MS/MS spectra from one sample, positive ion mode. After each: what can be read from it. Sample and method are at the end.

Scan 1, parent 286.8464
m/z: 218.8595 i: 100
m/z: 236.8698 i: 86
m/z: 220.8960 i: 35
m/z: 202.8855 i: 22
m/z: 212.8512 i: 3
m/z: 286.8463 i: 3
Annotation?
Reads as inorganic or metal-containing ion. Retention time: 1.4 min.

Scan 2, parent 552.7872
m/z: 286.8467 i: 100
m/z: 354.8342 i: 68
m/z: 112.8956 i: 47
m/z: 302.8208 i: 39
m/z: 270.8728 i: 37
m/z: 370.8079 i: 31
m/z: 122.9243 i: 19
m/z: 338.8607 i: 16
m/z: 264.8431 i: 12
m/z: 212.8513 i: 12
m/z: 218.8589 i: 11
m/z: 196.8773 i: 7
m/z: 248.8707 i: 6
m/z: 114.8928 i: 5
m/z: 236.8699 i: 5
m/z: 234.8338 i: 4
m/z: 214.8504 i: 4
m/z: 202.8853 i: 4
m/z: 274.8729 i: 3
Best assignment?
Reads as inorganic or metal-containing ion. Retention time: 1.4 min.

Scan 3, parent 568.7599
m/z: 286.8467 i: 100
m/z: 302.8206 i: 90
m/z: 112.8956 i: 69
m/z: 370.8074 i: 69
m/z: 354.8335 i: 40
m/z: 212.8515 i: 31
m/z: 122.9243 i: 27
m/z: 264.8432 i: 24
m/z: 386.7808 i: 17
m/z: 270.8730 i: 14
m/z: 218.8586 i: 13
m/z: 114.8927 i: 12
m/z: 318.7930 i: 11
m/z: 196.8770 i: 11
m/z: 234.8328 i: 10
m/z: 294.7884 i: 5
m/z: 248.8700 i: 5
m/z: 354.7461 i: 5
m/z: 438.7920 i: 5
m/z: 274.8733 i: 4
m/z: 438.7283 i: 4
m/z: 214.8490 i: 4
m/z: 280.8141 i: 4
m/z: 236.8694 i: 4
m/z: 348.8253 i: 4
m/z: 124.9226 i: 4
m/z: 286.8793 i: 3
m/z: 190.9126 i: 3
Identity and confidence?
Reads as inorganic or metal-containing ion. Retention time: 1.4 min.

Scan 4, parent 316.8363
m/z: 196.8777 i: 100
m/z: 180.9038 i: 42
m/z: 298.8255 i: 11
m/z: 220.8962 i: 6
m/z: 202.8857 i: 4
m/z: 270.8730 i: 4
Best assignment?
Reads as inorganic or metal-containing ion. Retention time: 1.4 min.

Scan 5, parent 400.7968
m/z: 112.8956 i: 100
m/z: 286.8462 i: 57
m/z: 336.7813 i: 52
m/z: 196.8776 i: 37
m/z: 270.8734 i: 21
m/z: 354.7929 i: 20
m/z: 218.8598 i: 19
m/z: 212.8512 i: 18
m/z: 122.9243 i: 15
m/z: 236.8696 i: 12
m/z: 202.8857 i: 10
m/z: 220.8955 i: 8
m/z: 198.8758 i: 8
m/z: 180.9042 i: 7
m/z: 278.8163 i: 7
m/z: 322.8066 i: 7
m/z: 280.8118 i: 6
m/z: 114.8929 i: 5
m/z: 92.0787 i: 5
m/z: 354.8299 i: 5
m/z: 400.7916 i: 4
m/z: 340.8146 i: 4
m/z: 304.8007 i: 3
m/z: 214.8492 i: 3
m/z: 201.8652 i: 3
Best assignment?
Reads as inorganic or metal-containing ion. Retention time: 1.4 min.

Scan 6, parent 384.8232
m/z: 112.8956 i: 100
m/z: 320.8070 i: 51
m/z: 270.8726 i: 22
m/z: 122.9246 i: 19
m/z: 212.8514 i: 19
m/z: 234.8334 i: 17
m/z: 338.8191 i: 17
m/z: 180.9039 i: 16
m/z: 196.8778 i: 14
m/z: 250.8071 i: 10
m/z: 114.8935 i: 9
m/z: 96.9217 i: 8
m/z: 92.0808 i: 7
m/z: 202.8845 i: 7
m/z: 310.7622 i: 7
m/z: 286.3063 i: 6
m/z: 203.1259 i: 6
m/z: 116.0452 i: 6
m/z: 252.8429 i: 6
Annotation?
Reads as inorganic or metal-containing ion. Retention time: 1.5 min.

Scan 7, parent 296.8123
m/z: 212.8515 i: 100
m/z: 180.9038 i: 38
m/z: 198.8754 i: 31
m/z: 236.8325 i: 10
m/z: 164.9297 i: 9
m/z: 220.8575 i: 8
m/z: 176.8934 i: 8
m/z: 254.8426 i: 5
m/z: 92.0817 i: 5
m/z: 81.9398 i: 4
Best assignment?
Reads as inorganic or metal-containing ion. Retention time: 1.5 min.

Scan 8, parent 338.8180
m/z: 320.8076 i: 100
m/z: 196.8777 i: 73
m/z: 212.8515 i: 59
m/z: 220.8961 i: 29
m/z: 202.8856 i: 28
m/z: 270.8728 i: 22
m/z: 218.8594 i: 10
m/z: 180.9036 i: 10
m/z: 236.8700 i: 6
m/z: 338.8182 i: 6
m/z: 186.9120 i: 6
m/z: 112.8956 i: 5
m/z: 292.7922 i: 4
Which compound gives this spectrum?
Reads as inorganic or metal-containing ion. Retention time: 1.5 min.

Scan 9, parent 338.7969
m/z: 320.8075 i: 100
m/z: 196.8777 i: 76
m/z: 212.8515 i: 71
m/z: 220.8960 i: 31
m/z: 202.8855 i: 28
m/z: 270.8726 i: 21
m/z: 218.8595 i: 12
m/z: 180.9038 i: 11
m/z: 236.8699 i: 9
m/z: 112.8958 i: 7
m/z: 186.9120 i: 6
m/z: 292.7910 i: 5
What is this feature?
Reads as inorganic or metal-containing ion. Retention time: 1.5 min.

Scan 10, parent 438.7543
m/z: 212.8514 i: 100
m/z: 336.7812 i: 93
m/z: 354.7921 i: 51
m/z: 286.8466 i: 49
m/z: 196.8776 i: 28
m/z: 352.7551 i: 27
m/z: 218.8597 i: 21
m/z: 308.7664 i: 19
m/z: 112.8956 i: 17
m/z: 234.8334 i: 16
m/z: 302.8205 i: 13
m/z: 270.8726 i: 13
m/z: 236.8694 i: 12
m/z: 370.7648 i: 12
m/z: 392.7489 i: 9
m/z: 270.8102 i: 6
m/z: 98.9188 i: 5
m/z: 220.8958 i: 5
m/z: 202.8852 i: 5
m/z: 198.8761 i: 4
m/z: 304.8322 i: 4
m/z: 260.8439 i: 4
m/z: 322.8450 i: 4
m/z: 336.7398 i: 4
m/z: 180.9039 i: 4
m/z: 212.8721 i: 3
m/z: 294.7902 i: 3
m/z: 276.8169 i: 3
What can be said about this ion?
Reads as inorganic or metal-containing ion. Retention time: 1.5 min.

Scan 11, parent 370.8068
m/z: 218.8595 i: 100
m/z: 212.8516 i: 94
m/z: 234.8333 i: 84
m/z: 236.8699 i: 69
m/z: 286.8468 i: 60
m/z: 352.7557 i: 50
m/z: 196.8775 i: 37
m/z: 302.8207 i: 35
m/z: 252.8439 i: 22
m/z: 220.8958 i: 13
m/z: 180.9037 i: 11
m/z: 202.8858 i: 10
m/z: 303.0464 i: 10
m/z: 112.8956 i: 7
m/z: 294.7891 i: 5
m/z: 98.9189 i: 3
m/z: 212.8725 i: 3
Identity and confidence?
Reads as inorganic or metal-containing ion. Retention time: 1.5 min.

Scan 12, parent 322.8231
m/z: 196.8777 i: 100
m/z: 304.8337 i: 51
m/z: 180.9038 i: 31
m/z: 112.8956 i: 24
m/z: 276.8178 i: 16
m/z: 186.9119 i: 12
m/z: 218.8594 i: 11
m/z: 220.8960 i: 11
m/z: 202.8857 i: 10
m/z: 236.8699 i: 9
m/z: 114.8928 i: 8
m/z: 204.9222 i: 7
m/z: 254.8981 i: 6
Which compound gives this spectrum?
Reads as inorganic or metal-containing ion. Retention time: 1.5 min.

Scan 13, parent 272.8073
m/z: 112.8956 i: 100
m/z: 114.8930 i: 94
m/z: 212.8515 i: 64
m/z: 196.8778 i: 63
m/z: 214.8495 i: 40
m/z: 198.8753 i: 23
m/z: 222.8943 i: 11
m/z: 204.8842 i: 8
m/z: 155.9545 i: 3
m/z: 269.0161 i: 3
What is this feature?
Reads as inorganic or metal-containing ion. Retention time: 1.5 min.

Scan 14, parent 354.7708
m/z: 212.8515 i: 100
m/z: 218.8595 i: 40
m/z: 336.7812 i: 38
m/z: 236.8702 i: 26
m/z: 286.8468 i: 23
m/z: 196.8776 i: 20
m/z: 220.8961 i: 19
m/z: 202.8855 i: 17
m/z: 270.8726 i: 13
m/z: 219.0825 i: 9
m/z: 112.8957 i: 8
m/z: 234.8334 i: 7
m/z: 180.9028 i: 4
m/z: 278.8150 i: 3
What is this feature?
Reads as inorganic or metal-containing ion. Retention time: 1.5 min.

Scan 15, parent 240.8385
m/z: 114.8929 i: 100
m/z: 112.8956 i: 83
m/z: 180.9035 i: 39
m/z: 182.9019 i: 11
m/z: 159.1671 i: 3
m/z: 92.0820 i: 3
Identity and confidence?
Reads as inorganic or metal-containing ion. Retention time: 1.5 min.

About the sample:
Source: Homo sapiens
Method: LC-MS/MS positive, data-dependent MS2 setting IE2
Material: saliva
Data set: Metabolomic Profiling of Biological Reference Materials using a Multi-Platform High Resolution Mass Spectrometric Approach
Repository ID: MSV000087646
